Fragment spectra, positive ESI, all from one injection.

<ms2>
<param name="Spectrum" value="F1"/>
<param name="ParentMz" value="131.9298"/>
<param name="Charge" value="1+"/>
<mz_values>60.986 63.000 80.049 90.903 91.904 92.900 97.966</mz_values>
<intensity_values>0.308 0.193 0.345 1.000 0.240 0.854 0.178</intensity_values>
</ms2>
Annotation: Reads as inorganic or metal-containing ion. It comes off at 369 s.

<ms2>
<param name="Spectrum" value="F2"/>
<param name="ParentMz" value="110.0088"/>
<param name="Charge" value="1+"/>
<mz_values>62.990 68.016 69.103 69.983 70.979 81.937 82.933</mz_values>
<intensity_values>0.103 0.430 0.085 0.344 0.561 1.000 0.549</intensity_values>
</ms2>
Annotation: Reads as inorganic or metal-containing ion. It comes off at 372 s.

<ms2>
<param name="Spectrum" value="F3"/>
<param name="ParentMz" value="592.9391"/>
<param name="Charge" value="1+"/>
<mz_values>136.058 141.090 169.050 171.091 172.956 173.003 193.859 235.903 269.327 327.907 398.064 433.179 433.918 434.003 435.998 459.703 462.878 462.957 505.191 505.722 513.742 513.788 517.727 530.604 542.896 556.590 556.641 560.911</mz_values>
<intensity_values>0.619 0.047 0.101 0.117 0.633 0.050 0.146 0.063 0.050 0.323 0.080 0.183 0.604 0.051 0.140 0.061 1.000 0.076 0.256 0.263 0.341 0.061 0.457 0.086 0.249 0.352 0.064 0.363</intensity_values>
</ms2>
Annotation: Reads as inorganic or metal-containing ion. It comes off at 372 s.

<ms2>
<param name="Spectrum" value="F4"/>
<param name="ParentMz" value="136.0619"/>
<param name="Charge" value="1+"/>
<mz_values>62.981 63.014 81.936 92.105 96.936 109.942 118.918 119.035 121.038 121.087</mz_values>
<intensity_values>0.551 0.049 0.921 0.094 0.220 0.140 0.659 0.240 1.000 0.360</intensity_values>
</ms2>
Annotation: Composition C5H6N5+; not identified further. Some main peaks are unassigned, so the spectrum may be mixed. It comes off at 375 s.

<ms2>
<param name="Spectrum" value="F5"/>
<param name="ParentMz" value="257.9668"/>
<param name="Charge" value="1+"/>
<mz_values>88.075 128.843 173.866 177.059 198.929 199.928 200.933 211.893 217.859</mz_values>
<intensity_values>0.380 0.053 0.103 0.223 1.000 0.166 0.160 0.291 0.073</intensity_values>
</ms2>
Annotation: Reads as inorganic or metal-containing ion. It comes off at 375 s.

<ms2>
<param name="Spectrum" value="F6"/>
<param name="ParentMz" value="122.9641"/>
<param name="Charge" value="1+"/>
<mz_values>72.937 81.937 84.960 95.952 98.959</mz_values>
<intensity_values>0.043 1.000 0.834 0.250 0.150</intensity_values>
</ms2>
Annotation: Reads as inorganic or metal-containing ion. It comes off at 377 s.

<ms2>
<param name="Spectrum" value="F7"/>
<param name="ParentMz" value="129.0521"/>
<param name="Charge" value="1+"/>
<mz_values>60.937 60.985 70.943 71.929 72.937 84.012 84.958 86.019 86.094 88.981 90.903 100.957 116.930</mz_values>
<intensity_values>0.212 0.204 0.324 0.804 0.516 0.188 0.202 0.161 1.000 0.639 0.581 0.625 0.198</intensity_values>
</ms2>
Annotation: Reads as inorganic or metal-containing ion. It comes off at 378 s.

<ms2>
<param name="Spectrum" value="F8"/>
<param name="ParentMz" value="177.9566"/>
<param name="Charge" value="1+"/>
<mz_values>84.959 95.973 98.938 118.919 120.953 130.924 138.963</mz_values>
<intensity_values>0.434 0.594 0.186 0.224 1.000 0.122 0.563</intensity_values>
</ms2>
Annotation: Reads as inorganic or metal-containing ion. It comes off at 378 s.

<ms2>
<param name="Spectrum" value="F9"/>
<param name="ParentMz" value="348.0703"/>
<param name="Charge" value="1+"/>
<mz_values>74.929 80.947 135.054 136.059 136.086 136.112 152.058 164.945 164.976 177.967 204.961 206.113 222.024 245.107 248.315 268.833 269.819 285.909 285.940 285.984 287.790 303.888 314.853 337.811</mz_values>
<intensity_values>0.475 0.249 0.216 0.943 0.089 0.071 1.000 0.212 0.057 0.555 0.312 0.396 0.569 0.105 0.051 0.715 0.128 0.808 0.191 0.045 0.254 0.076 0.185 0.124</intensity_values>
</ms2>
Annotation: C10H15N5O7P+; most likely C10H14N5O7P as [M+H]+. No structure assigned. It comes off at 383 s.

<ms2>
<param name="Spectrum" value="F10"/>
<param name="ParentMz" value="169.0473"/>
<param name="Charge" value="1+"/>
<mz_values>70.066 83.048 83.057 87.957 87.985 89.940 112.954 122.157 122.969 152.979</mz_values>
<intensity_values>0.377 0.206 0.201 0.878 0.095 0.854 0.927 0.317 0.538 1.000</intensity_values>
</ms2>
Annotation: Losses from the precursor: C3H2O3 to 83.048. No formula scored well. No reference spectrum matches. It comes off at 386 s.

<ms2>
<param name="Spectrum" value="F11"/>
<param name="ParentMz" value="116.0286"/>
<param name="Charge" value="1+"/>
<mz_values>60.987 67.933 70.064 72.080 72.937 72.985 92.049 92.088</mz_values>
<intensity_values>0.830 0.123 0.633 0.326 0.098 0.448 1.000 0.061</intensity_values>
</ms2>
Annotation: No formula scored well. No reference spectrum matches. It comes off at 386 s.

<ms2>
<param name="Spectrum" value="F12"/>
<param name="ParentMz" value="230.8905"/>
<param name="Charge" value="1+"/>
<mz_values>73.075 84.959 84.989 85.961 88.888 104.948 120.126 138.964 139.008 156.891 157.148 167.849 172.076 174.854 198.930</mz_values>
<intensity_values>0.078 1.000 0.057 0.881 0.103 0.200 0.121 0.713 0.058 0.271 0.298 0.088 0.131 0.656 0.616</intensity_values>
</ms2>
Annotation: Reads as inorganic or metal-containing ion. It comes off at 386 s.

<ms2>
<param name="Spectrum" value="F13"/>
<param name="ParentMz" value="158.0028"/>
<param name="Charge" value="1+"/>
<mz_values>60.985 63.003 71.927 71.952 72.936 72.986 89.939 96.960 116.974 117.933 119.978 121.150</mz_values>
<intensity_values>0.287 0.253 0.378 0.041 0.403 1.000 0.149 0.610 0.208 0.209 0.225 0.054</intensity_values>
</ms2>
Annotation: Reads as inorganic or metal-containing ion. It comes off at 388 s.

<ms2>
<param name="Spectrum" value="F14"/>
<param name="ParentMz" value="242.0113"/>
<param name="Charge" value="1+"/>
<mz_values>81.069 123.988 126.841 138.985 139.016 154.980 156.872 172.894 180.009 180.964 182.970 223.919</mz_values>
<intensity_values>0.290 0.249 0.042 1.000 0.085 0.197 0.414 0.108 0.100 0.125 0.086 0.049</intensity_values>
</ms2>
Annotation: Reads as inorganic or metal-containing ion. It comes off at 389 s.

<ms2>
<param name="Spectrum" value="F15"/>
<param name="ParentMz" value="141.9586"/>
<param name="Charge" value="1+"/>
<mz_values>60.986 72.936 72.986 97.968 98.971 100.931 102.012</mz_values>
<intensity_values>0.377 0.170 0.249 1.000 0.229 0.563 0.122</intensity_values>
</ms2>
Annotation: Reads as inorganic or metal-containing ion. It comes off at 391 s.

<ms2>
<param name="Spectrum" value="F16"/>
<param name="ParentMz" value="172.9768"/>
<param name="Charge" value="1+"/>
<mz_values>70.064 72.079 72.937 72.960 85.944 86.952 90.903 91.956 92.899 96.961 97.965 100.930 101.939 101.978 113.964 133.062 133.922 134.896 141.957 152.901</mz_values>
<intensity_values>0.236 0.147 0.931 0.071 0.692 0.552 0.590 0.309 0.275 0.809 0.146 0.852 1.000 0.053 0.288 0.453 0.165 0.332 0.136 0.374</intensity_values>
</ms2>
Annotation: Reads as inorganic or metal-containing ion. It comes off at 391 s.

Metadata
Organism: Homo sapiens
Acquired on: 6540 Q-TOF LC/MS
Study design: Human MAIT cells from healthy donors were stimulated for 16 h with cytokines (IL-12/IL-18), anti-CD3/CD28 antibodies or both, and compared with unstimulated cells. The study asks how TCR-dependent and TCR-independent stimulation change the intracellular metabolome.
This injection: time: 16 h; material: MAIT cells (CD161+ TCR Va7.2+), intracellular extract; treatment: anti-CD3/CD28 antibodies
Title: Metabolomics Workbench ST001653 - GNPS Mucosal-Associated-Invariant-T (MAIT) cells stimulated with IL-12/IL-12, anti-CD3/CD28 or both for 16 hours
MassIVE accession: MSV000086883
